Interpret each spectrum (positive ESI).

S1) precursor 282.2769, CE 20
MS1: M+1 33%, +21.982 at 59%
69.069 999 C5H9+
41.038 953 C3H5+
126.961 938
176.990 860
43.052 784 C3H7+
111.079 753 C7H11O+
150.132 492
81.070 461 C6H9+
59.047 430 C3H7O+
49.950 138
ID: Best ion formula, uncertain: C18H36NO+. A better scan would help confirm this. Estimated probability 0.80. tR 1417 s.

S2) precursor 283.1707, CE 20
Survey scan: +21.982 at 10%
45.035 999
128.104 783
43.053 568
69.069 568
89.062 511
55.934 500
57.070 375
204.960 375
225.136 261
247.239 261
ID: Best ion formula, uncertain: C12H27O7+. A better scan would help confirm this. Much of the strong signal is not assigned to this ion. tR 1418 s.

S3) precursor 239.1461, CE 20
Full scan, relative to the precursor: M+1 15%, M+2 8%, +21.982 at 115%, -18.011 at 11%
45.033 999 C2H5O+
72.936 125
46.064 123
119.972 102
89.058 98 C4H9O2+ (*CCOCCO)
164.978 56
111.959 49
206.994 44
ID: Likely pentaethylene glycol, OCCOCCOCCOCCOCCO (C10H22O6, [M+H]+). Class: Organooxygen compounds. A better scan would help confirm this. Estimated probability 0.72. tR 1417 s.
Candidates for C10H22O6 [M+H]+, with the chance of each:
pentaethylene glycol, OCCOCCOCCOCCOCCO (72%)
something else (28%)

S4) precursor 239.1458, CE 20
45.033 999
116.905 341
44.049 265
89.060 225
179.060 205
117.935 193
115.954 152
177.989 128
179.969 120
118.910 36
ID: The ion is C10H23O6+. A better scan would help confirm this. Much of the strong signal is not assigned to this ion. The spectrum may be mixed. tR 1418 s.

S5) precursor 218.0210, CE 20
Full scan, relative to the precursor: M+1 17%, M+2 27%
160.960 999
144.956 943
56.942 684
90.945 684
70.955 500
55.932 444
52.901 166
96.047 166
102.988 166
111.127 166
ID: Reads as inorganic or metal-containing ion. Estimated probability 0.65. tR 1418 s.

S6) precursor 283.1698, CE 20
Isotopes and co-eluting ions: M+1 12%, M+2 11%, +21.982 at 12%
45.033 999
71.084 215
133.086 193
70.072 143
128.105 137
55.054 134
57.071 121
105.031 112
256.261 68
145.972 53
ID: Low-mass fragments fit 71.084 C5H11+, 57.071 C4H9+, 55.054 C4H7+, 45.033 C2H5O+. tR 1418 s.

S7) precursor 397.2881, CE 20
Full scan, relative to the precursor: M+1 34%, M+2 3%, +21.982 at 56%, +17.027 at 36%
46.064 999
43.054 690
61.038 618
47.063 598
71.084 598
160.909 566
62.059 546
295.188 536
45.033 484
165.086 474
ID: Best ion formula, uncertain: C23H41O5+. A better scan would help confirm this. Much of the strong signal is not assigned to this ion. tR 1418 s.

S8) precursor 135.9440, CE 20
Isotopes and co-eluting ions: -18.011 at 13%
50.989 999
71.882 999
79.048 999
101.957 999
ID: Reads as inorganic or metal-containing ion. A better scan would help confirm this. Estimated probability 0.72. tR 1418 s.

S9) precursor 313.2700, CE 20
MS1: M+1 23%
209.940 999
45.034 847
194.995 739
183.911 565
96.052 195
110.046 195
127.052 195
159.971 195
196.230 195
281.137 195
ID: Best ion formula, uncertain: C19H37O3+. A better scan would help confirm this. Much of the strong signal is not assigned to this ion. tR 1417 s.

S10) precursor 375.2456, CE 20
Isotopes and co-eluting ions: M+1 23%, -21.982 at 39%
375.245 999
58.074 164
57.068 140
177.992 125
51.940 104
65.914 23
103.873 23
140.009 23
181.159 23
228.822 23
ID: Low-mass fragments fit 57.068 C4H9+. tR 1418 s.

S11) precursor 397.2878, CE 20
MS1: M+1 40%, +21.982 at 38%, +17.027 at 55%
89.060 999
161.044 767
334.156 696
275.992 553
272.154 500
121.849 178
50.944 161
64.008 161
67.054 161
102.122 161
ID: Best ion formula, uncertain: C23H41O5+. A better scan would help confirm this. Much of the strong signal is not assigned to this ion. tR 1418 s.

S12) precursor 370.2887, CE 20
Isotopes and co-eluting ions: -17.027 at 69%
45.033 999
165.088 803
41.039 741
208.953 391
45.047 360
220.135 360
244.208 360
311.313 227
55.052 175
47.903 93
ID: Low-mass fragments fit 45.033 C2H5O+, 41.039 C3H5+. tR 1417 s.

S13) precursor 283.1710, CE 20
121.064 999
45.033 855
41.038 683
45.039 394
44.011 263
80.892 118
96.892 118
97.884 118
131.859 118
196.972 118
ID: Low-mass fragments fit 45.033 C2H5O+, 41.038 C3H5+. The spectrum may be mixed. tR 1416 s.

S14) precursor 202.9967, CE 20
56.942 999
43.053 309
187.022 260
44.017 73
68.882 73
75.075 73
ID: Reads as inorganic or metal-containing ion. A better scan would help confirm this. Estimated probability 0.74. tR 1417 s.

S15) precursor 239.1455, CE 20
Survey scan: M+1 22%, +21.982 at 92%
45.034 999 C2H5O+
128.962 312
116.958 127
138.955 57
190.055 57
223.829 57
ID: Tentatively pentaethylene glycol, OCCOCCOCCOCCOCCO (C10H22O6, [M+H]+). Class: Organooxygen compounds. A better scan would help confirm this. Estimated probability 0.59. tR 1419 s.
Candidates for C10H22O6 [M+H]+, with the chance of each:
pentaethylene glycol, OCCOCCOCCOCCOCCO (59%)
something else (41%)

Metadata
Organism: Homo sapiens
Instrument: Bruker TIMS tof MS
Material: urine
Extract: FASP filtrate
Run details: chromatography: Reversed phase; Bruker Intensity Solo 1.8 C18-2 (2.1 × 100 mm 1.8 μm 90 Å); factor: Metabolite peak Area; sample source: Urine
Data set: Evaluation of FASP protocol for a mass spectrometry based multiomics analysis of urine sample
